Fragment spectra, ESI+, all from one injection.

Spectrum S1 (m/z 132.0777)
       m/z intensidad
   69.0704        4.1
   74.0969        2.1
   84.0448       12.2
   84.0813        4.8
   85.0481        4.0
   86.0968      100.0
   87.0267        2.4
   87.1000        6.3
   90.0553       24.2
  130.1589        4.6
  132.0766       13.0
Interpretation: The ion is C4H10N3O2+. Some main peaks are unassigned, so the spectrum may be mixed. Retention 129 s.

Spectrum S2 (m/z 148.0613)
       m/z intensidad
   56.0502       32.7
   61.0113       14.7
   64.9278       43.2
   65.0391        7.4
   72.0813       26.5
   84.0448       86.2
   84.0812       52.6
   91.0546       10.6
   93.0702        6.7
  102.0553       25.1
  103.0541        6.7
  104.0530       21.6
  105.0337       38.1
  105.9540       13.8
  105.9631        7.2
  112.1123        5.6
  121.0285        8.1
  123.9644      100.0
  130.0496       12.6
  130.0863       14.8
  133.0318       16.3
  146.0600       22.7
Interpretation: Best ion formula, uncertain: C5H10NO4+. A better scan would help confirm this. Some main peaks are unassigned, so the spectrum may be mixed. Retention 129 s.

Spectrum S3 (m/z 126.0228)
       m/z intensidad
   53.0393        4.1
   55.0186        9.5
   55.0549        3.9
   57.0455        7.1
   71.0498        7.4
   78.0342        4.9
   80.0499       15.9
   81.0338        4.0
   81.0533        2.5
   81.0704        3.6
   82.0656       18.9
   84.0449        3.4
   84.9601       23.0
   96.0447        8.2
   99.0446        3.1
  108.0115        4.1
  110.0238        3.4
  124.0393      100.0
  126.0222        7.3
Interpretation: Best ion formula, uncertain: C2H8NO3S+. Some main peaks are unassigned, so the spectrum may be mixed. Retention 129 s.

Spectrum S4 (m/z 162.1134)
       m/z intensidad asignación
   56.0502       20.8   C3H6N+
   60.0815       28.9  C3H10N+
   69.0704        9.1 C5H9+ (C2H7NO3 lost)
   79.0547       18.0 C6H7+ (CH9NO3 lost)
   80.9455       15.0
   81.0703        9.3 C6H9+ (CH7NO3 lost)
   84.0448      100.0 C4H6NO+ (C3H10O2 lost)
   85.0288       14.2 C4H5O2+ (C3H11NO lost)
   91.0547       20.5 C7H7+ (H9NO3 lost)
  102.0915       11.3 C5H12NO+ (C2H4O2 lost)
  103.0392       32.4 C4H7O3+ (C3H9N lost)
  105.0338       17.3
  105.0701       15.7
  116.0497       37.5
  116.0707       45.7 C5H10NO2+ (C2H6O lost)
  119.0856       11.0
  130.0499       21.3
  134.0600       44.7
  139.9820       28.1
  144.0443       43.0
  145.0495        9.3
  162.1123       86.9 precursor
Interpretation: Best ion formula, uncertain: C7H16NO3+. Retention 129 s.

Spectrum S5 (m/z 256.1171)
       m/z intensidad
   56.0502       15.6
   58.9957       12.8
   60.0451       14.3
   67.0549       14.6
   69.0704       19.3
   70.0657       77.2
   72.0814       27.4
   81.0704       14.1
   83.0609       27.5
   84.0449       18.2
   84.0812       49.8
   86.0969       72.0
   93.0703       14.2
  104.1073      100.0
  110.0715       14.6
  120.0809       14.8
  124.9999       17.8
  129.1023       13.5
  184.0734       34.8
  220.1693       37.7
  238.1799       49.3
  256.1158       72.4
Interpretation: Small ions: 120.0809 C8H10N+, 110.0715 C5H8N3+, 104.1073 C5H14NO+, 93.0703 C7H9+, 86.0969 C5H12N+, 84.0812 C5H10N+, 84.0449 C4H6NO+, 83.0609 C4H7N2+, 81.0704 C6H9+, 72.0814 C4H10N+, 70.0657 C4H8N+, 69.0704 C5H9+, 67.0549 C5H7+, 60.0451 C2H6NO+, 56.0502 C3H6N+. Commonly read as 104.1073 (choline), 84.0812 (lysine or pipecolate immonium), 84.0449 (glutamate or glutamine fragment), though other structures fit. Tentative formulas, best first: C12H18NO5+, score 0.10. Retention 131 s.

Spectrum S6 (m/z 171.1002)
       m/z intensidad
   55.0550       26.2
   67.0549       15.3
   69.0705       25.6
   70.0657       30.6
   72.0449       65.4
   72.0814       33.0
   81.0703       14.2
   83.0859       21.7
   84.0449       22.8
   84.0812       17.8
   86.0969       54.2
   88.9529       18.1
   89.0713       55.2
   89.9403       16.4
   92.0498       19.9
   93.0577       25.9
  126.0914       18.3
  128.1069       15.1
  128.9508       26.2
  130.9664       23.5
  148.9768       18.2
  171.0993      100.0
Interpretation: Small ions: 92.0498 C6H6N+, 83.0859 C6H11+, 81.0703 C6H9+, 69.0705 C5H9+, 67.0549 C5H7+. Retention 132 s.

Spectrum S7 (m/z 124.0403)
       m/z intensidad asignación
   53.0394        0.6
   67.0548        0.5
   69.9556        0.5
   78.0343        3.7 C5H4N+ (CH2O2 lost)
   79.0547        0.7
   80.0500       17.7 C5H6N+ (CO2 lost)
   81.0532        0.8
   81.0704        0.6
   84.0450        0.7
   84.9601        4.0
   95.0495        1.9
   96.0447        8.6 C5H6NO+ (CO lost)
  106.0293        1.2 C6H4NO+ (H2O lost)
  108.0118        1.1
  124.0394      100.0 precursor
Interpretation: [M+H]+ of C6H5NO2; probably nicotinic acid, O=C(O)c1cccnc1 or a near isomer. Retention 132 s.
Possible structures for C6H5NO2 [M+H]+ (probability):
  nicotinic acid, O=C(O)c1cccnc1 (45%)
  something else (55%)

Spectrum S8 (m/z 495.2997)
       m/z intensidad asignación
   56.0502        8.7   C3H6N+
   58.0659        7.0   C3H8N+
   70.0657       57.9   C4H8N+
   72.0813       16.5  C4H10N+
   84.0449        8.2  C4H6NO+
   84.0812       50.0  C5H10N+
   86.0969       17.5  C5H12N+
   98.0968        6.6  C6H12N+
  100.0760       26.2 C5H10NO+
  110.0715        8.8  C5H8N3+
  112.1123       34.1  C7H14N+
  113.0711        8.2 C5H9N2O+
  129.1022       12.5 C6H13N2O+
  155.1178       21.6 C8H15N2O+
  213.0905        7.2
  225.0906       26.1 C15H13O2+
  253.0856        9.3 C16H13O3+
  271.0963        7.3 C16H15O4+
  421.2120        7.3 C25H29N2O4+ (C3H10N2 lost)
  466.2697        9.0 C27H36N3O4+ (CH3N lost)
  478.2698        6.0 C28H36N3O4+ (NH3 lost)
  495.2962      100.0 precursor
Interpretation: Likely formula C28H38N4O4 ([M+H]+, ion C28H39N4O4+). Retention 134 s.
Possible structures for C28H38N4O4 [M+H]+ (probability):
  O=C1CC2NCCCNCCCCN(CCCN1)C(=O)CCc1ccc(O)c(c1)Oc1ccc2cc1 (in silico) (17%)
  something else (83%)

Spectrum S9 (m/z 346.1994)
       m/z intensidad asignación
   55.0550       10.2    C4H7+
   56.0502        9.5   C3H6N+
   69.0704        6.5    C5H9+
   70.0657      100.0   C4H8N+
   72.0814       89.8  C4H10N+
   84.0449       13.4  C4H6NO+
   84.0812       51.7  C5H10N+
   86.0969       83.6  C5H12N+
   88.0397        8.2 C3H6NO2+
  102.0554        5.8 C4H8NO2+
  110.0715       14.8  C5H8N3+
  116.0709        8.2 C5H10NO2+
  120.0809       17.9  C8H10N+
  127.0868        5.5 C6H11N2O+
  129.1023       27.1 C6H13N2O+
  130.0863        6.1 C6H12NO2+
  132.1021        9.2 C6H14NO2+
  187.1078       22.3 C8H15N2O3+
  201.1235        9.2 C9H17N2O3+
  215.1023       19.5 C9H15N2O4+
  229.1184        6.2 C10H17N2O4+
  247.1286        7.7 C10H19N2O5+ (C5H9NO lost)
Interpretation: Best ion formula, uncertain: C15H28N3O6+. Retention 134 s.

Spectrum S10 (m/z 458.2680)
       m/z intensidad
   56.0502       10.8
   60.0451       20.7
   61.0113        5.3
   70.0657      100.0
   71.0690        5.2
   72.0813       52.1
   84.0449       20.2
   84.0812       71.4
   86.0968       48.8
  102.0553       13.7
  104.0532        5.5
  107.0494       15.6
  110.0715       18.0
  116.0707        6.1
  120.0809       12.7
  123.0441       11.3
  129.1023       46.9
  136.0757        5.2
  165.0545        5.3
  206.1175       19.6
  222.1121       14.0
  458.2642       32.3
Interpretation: Tentative formulas, best first: C22H40N3O5S+, score 0.64. If right, neutral C22H39N3O5S, [M+H]+. Assuming C22H40N3O5S+: fragment formulas: 222.1121 C12H16NO3+, 206.1175 C12H16NO2+, 165.0545 C9H9O3+, 136.0757 C8H10NO+, 129.1023 C6H13N2O+, 123.0441 C7H7O2+, 120.0809 C8H10N+, 116.0707 C5H10NO2+, 110.0715 C5H8N3+, 107.0494 C7H7O+, 104.0532 C4H10NS+, 102.0553 C4H8NO2+, 86.0968 C5H12N+, 84.0812 C5H10N+, 84.0449 C4H6NO+, 72.0813 C4H10N+, 70.0657 C4H8N+, 61.0113 C2H5S+, 60.0451 C2H6NO+, 56.0502 C3H6N+. Retention 135 s.

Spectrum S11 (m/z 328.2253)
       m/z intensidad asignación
   70.0657      100.0   C4H8N+
   71.0691        4.2
   72.0814       21.6  C4H10N+
   84.0449        5.6  C4H6NO+
   84.0813       20.3  C5H10N+
   86.0969       24.3  C5H12N+
   91.0545        4.5    C7H7+
  110.0715        9.1  C5H8N3+
  116.0708        6.3 C5H10NO2+
  120.0809        9.2  C8H10N+
  129.1023        9.1 C6H13N2O+
  136.0757       17.5 C8H10NO+
  169.1335        8.6 C9H17N2O+
  184.0869       10.0
  197.1284        7.3 C10H17N2O2+
  215.1389       11.7 C10H19N2O3+
  229.1543       10.1 C11H21N2O3+ (C5H9NO lost)
  255.0873       31.0
  256.0919        3.8
  273.0978       23.5
  286.1294        5.7
  328.2212        8.7 precursor
Interpretation: Best ion formula, uncertain: C16H30N3O4+. A better scan would help confirm this. Retention 135 s.

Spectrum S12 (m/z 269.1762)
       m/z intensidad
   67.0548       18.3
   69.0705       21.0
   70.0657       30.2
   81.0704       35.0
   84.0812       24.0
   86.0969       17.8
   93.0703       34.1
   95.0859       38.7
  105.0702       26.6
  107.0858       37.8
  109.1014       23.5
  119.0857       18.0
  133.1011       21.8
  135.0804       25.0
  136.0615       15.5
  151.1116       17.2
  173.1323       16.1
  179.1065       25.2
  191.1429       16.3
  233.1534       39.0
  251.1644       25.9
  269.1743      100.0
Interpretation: Small ions: 133.1011 C10H13+, 119.0857 C9H11+, 109.1014 C8H13+, 107.0858 C8H11+, 105.0702 C8H9+, 95.0859 C7H11+, 93.0703 C7H9+, 86.0969 C5H12N+, 84.0812 C5H10N+, 81.0704 C6H9+, 70.0657 C4H8N+, 69.0705 C5H9+, 67.0548 C5H7+. Commonly read as 86.0969 (leucine or isoleucine immonium), 84.0812 (lysine or pipecolate immonium), 70.0657 (proline immonium), though other structures fit. Retention 135 s.

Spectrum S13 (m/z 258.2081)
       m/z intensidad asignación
   55.0550        2.4    C4H7+
   58.0658        3.1   C3H8N+
   60.0814        3.4  C3H10N+
   67.0548        4.5    C5H7+
   69.0704        3.6    C5H9+
   70.0657       19.0   C4H8N+
   79.0548        2.5    C6H7+
   81.0704        9.1    C6H9+
   84.0812        4.3  C5H10N+
   85.0289       25.0  C4H5O2+
   86.0969        8.1  C5H12N+
   95.0858        7.2   C7H11+
  104.1073       16.0 C5H14NO+
  124.9999        3.9
  196.1698        3.4 C12H22NO+ (C2H6O2 lost)
  199.0961        2.8
  222.1849       14.3 C14H24NO+ (2 H2O lost)
  239.1571        2.9
  240.1954       44.6 C14H26NO2+ (H2O lost)
  241.1988        7.5
  256.2630        4.0
  258.2059      100.0 precursor
Interpretation: Best ion formula, uncertain: C14H28NO3+. Retention 136 s.

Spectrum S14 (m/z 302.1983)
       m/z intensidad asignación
   60.0815       10.1  C3H10N+
   69.0705       11.3    C5H9+
   70.0657       33.4   C4H8N+
   72.0814       18.9  C4H10N+
   75.0559        6.7
   81.0704       54.6    C6H9+
   84.0449        6.3  C4H6NO+
   84.0812       22.3  C5H10N+
   85.0288       48.6  C4H5O2+
   86.0968      100.0  C5H12N+
   99.0807       36.2  C6H11O+
  110.0715        7.4
  116.0707        6.4 C5H10NO2+
  120.0809        8.4  C8H10N+
  129.1021        8.8
  132.0810        5.9  C9H10N+
  132.1019       12.2 C6H14NO2+
  143.1178       41.1
  159.0914       11.3
  171.1126       17.4
  285.1235        5.5
  302.1956       67.9 precursor
Interpretation: Best ion formula, uncertain: C15H28NO5+. A better scan would help confirm this. Retention 137 s.
Possible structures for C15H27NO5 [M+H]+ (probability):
  CC1CCCC(CC(=O)OC(CC(=O)[O-])C[N+](C)(C)C)O1 (in silico) (9%)
  something else (91%)

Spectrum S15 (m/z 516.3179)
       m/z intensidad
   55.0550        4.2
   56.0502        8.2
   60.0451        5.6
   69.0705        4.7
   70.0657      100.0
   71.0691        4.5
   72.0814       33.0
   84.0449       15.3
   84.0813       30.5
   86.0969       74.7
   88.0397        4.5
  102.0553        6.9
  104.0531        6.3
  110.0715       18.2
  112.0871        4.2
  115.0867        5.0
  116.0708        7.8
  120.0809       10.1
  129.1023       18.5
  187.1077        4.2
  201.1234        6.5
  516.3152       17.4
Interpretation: Small ions: 120.0809 C8H10N+, 116.0708 C5H10NO2+, 115.0867 C5H11N2O+, 110.0715 C5H8N3+, 102.0553 C4H8NO2+, 86.0969 C5H12N+, 84.0813 C5H10N+, 84.0449 C4H6NO+, 72.0814 C4H10N+, 70.0657 C4H8N+, 60.0451 C2H6NO+, 56.0502 C3H6N+. Commonly read as 110.0715 (histidine immonium), 86.0969 (leucine or isoleucine immonium), 84.0813 (lysine or pipecolate immonium), though other structures fit. Tentative formulas, best first: C27H42N5O5+, score 0.09. Retention 138 s.

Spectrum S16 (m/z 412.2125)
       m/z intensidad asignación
   56.0503        3.4
   60.0815       13.7  C3H10N+
   67.0549        8.2    C5H7+
   70.0657       32.7   C4H8N+
   71.0735        4.1
   72.0813        8.9  C4H10N+
   84.0448        4.7  C4H6NO+
   84.0812       11.4  C5H10N+
   86.0968       60.7  C5H12N+
   98.9844        2.8
  104.1073      100.0 C5H14NO+
  105.1106        4.9
  109.1015        5.8   C8H13+
  110.0715        8.7
  116.0707        9.8 C5H10NO2+
  120.0810        5.4  C8H10N+
  124.9999       25.5 C2H6O4P+
  129.1022        6.6
  184.0733       91.0 C5H15NO4P+
  185.0769        5.0
  394.1984        5.7 C17H33NO7P+ (H2O lost)
  412.2087       35.5 precursor
Interpretation: Best ion formula, uncertain: C17H35NO8P+. Retention 138 s.

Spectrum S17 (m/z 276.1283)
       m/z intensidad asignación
   56.0502       13.6   C3H6N+
   58.9957       15.5   C2H3S+
   67.0549       12.4    C5H7+
   69.0705        8.9    C5H9+
   70.0657       78.0   C4H8N+
   76.0220        8.0  C2H6NS+
   86.0064       16.8  C3H4NS+
   86.0969        9.9  C5H12N+
   86.9903        9.5  C3H3OS+
   91.0546        9.7    C7H7+
   93.0703       19.2    C7H9+
   95.0858        7.8   C7H11+
   97.0110       15.3   C5H5S+
  109.1014       11.0   C8H13+
  120.0809       10.6  C8H10N+
  132.0115       14.6 C4H6NO2S+
  154.1225       17.8 C9H16NO+
  212.1103       22.3 C11H18NOS+ (CH2O2 + H2O lost)
  230.1207       13.2 C11H20NO2S+ (CH2O2 lost)
  258.1154       15.8 C12H20NO3S+ (H2O lost)
  259.0984        9.3
  276.1260      100.0 precursor
Interpretation: Tentatively 2-(7-carboxyheptyl)-1,3-thiazolidine-4-carboxylic acid, O=C(O)CCCCCCCC1NC(C(=O)O)CS1 (C12H21NO4S, [M+H]+). Retention 138 s.
Possible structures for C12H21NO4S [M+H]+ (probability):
  2-(7-carboxyheptyl)-1,3-thiazolidine-4-carboxylic acid, O=C(O)CCCCCCCC1NC(C(=O)O)CS1 (69%)
  something else (31%)

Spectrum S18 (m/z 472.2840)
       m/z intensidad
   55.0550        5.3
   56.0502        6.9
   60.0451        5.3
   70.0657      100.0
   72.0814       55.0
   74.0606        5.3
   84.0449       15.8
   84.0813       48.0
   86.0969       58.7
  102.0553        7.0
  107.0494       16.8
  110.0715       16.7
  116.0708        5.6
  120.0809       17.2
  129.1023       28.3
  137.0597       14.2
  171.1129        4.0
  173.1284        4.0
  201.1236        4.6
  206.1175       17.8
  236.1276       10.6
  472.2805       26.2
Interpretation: Small ions: 120.0809 C8H10N+, 116.0708 C5H10NO2+, 110.0715 C5H8N3+, 107.0494 C7H7O+, 102.0553 C4H8NO2+, 86.0969 C5H12N+, 84.0813 C5H10N+, 84.0449 C4H6NO+, 74.0606 C3H8NO+, 72.0814 C4H10N+, 70.0657 C4H8N+, 60.0451 C2H6NO+, 56.0502 C3H6N+, 55.0550 C4H7+. Commonly read as 120.0809 (phenylalanine immonium), 110.0715 (histidine immonium), 86.0969 (leucine or isoleucine immonium), though other structures fit. Tentative formulas, best first: C23H42N3O5S+, score 0.39. Retention 138 s.

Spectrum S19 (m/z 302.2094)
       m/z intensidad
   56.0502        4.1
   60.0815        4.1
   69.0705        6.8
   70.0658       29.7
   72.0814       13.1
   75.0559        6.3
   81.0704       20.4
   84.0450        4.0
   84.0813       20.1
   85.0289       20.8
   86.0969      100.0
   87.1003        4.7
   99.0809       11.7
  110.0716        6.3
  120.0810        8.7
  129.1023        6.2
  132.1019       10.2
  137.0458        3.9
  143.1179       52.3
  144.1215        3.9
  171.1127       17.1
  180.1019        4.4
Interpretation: Small ions: 120.0810 C8H10N+, 110.0716 C5H8N3+, 99.0809 C6H11O+, 86.0969 C5H12N+, 85.0289 C4H5O2+, 84.0813 C5H10N+, 81.0704 C6H9+, 75.0559 C2H7N2O+, 72.0814 C4H10N+, 70.0658 C4H8N+, 69.0705 C5H9+. Commonly read as 86.0969 (leucine or isoleucine immonium), 85.0289 (the acylcarnitine marker), 84.0813 (lysine or pipecolate immonium), though other structures fit. Retention 138 s.

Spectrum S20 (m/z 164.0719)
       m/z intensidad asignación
   55.0186        2.7   C3H3O+
   79.0547        1.4
   84.0449        3.6 C4H6NO+ (C5H4O lost)
   91.0547        5.3 C7H7+ (C2H3NO2 lost)
   93.0703        2.2 C7H9+ (C2HNO2 lost)
   94.0656        1.4
  100.0248        1.3
  103.0395        1.4
  103.0545        3.1 C8H7+ (CH3NO2 lost)
  116.0708        1.8
  118.0654        3.2 C8H8N+ (CH2O2 lost)
  119.0493        1.9 C8H7O+ (CH3NO lost)
  119.0857        7.3
  120.0809       39.4 C8H10N+ (CO2 lost)
  122.0602       16.2 C7H8NO+ (C2H2O lost)
  131.0490        1.8
  136.0758        3.7 C8H10NO+ (CO lost)
  137.0961        2.7
  146.0600        2.9 C9H8NO+ (H2O lost)
  162.0549       12.4
  162.1124        2.9
  164.0705      100.0 precursor
Interpretation: Likely formula C9H9NO2 ([M+H]+, ion C9H10NO2+). Retention 139 s.

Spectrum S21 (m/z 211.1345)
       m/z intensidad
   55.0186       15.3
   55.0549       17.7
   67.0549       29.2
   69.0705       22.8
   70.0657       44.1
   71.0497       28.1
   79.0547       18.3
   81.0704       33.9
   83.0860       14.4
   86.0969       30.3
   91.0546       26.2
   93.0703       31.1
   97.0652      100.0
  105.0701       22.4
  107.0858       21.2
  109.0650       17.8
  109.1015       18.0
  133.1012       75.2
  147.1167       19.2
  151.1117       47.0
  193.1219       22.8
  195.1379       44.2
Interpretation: Small ions: 147.1167 C11H15+, 133.1012 C10H13+, 109.1015 C8H13+, 109.0650 C7H9O+, 107.0858 C8H11+, 105.0701 C8H9+, 97.0652 C6H9O+, 93.0703 C7H9+, 91.0546 C7H7+, 83.0860 C6H11+, 81.0704 C6H9+, 79.0547 C6H7+, 71.0497 C4H7O+, 69.0705 C5H9+, 67.0549 C5H7+, 55.0549 C4H7+, 55.0186 C3H3O+. Commonly read as 91.0546 (benzyl or tropylium), though other structures fit. Retention 140 s.

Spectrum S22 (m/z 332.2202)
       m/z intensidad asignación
   60.0451       21.3  C2H6NO+
   67.0548       15.6    C5H7+
   70.0657       55.6   C4H8N+
   72.0814       50.2  C4H10N+
   81.0704       12.8    C6H9+
   84.0448       14.2  C4H6NO+
   84.0813       35.3  C5H10N+
   86.0064       13.9
   86.0969      100.0  C5H12N+
   87.0558       12.4 C3H7N2O+
   91.0548       11.6    C7H7+
   93.0703       11.7    C7H9+
   95.0859       14.2   C7H11+
  110.0715       14.6  C5H8N3+
  120.0809       19.9  C8H10N+
  123.0442       19.8  C7H7O2+
  132.0114       18.3
  137.0458       21.8
  149.0596       19.0  C9H9O2+
  159.1126       13.1 C7H15N2O2+
  173.1284       72.1 C8H17N2O2+
  201.1233       32.2 C9H17N2O3+
Interpretation: Likely formula C15H29N3O5 ([M+H]+, ion C15H30N3O5+). Class: Carboxylic acids and derivatives. Retention 140 s.
Possible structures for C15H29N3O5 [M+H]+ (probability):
  Ser-Ile-Ile, CCC(C)C(NC(=O)C(NC(=O)C(N)CO)C(C)CC)C(=O)O (6%)
  Ser-Leu-Leu, CC(C)CC(NC(=O)C(CC(C)C)NC(=O)C(N)CO)C(=O)O (5%)
  Ser-Leu-Ile, CCC(C)C(NC(=O)C(CC(C)C)NC(=O)C(N)CO)C(=O)O (4%)
  something else (85%)

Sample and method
Source: Mus musculus
Acquired on: Q Exactive Plus
Preparation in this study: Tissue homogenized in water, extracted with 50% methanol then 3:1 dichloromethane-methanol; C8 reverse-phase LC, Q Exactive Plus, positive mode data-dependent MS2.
Treatment: vehicle
Material: large intestine tissue
Health: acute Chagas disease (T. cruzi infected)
Time: 10 days of treatment
Intestine segment position: A
Study: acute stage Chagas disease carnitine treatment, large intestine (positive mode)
